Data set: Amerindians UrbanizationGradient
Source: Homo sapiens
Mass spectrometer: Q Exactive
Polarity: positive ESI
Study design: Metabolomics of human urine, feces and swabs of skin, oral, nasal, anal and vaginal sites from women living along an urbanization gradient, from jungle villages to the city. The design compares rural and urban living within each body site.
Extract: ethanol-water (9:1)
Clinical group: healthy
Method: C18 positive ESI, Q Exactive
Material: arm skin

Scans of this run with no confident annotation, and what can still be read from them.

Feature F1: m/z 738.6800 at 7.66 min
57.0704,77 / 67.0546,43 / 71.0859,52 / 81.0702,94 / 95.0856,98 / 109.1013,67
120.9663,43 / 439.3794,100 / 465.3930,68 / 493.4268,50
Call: Fragments with one fitting formula: 109.1013 C8H13+, 95.0856 C7H11+, 81.0702 C6H9+, 71.0859 C5H11+, 67.0546 C5H7+, 57.0704 C4H9+.

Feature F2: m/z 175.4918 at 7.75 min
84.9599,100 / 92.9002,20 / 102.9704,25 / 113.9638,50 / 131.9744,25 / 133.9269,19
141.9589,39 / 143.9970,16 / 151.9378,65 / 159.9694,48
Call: Reads as inorganic or metal-containing ion. Estimated probability 0.80.

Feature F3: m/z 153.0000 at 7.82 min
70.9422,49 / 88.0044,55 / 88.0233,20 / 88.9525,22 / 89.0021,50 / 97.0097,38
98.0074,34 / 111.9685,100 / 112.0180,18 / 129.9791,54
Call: No annotation.

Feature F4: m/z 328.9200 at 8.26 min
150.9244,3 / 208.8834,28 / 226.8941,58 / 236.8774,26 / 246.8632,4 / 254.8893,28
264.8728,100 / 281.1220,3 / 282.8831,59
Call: Reads as inorganic or metal-containing ion. Estimated probability 0.80.

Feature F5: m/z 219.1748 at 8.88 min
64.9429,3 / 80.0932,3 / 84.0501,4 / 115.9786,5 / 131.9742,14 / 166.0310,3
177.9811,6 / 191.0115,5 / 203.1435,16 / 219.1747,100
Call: Ion formula C15H23O+; adduct and structure open. A better scan would help confirm this.
